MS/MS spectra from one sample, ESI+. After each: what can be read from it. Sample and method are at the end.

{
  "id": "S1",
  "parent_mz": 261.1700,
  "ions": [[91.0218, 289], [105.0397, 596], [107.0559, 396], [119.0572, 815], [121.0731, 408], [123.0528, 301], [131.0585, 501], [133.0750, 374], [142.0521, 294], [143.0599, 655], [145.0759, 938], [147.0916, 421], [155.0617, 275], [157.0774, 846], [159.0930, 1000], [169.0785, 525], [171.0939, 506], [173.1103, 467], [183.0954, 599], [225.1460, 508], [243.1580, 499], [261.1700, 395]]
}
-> Losses from the precursor: H2O to 243.1580. Small ions: 145.0759 C9H9N2+, 143.0599 C9H7N2+. No formula scored well. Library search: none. tR 4.5 min.

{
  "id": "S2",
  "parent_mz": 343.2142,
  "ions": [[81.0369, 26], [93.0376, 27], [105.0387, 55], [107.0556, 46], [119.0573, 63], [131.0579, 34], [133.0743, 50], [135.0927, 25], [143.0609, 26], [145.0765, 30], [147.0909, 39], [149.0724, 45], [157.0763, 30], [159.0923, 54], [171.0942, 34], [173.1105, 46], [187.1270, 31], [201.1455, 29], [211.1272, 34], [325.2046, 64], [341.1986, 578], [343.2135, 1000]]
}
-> Small ions: 157.0763 C10H9N2+, 145.0765 C9H9N2+. No formula scored well. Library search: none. tR 4.6 min.

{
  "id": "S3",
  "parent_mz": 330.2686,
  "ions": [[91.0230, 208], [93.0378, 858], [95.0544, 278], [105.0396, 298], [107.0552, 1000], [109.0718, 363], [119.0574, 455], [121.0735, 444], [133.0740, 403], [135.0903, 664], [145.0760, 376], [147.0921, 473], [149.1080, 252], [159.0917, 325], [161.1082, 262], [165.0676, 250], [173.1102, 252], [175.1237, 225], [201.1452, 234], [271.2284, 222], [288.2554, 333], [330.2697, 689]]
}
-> No formula scored well. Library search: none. tR 4.8 min.

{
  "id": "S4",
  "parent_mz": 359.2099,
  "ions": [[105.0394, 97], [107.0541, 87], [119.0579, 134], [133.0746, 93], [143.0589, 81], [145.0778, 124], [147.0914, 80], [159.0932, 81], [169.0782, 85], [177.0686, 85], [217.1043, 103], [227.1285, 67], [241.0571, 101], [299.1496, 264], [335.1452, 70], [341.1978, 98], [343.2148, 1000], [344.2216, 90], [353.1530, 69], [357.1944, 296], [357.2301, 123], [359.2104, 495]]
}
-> Ranked ion formulas (unconfirmed): C17H32N2O4P+, score 0.23. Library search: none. tR 4.9 min.

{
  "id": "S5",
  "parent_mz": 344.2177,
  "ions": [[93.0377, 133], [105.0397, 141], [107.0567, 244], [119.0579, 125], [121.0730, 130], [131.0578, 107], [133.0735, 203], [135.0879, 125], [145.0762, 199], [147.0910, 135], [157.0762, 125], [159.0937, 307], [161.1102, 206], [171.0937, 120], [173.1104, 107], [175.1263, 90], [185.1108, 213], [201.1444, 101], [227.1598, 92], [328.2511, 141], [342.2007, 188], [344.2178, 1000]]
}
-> No formula scored well. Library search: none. tR 4.9 min.

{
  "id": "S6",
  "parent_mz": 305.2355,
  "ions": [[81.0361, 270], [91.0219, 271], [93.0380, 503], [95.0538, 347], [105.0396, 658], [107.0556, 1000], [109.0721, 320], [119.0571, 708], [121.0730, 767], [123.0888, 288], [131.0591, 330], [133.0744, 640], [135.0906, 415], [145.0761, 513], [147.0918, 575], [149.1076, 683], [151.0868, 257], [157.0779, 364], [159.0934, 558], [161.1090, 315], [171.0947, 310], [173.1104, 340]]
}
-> Small ions: 151.0868 C8H11N2O+, 149.1076 C9H13N2+, 145.0761 C9H9N2+. No formula scored well. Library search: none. tR 5.0 min.

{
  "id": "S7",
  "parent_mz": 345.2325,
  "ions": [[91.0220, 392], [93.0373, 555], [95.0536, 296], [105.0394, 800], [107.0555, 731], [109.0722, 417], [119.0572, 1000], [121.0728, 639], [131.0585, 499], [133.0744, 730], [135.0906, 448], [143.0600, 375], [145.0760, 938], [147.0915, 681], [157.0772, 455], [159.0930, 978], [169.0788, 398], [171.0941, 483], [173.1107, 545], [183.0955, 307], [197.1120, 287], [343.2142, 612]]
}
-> Small ions: 145.0760 C9H9N2+, 143.0600 C9H7N2+. No formula scored well. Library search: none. tR 5.1 min.

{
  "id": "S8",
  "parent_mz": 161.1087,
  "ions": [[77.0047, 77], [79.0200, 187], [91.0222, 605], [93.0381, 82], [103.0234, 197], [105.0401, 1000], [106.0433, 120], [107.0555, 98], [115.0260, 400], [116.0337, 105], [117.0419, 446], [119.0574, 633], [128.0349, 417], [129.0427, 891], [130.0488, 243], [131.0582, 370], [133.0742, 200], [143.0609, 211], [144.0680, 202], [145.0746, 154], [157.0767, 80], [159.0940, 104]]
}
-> No formula scored well. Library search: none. tR 5.3 min.

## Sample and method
Organism: Sarcophyton trocheliophorum
MS platform: maXis
Sample: setting: KB Channel; extract: dichloromethane-methanol (1:1); material: soft coral crude extract; latitude and longitude as deposited: 7.31 N, 134.52 E; method: C18 reverse phase, ESI positive, maXis
Title: Sarcophyton coral samples from Palau
MassIVE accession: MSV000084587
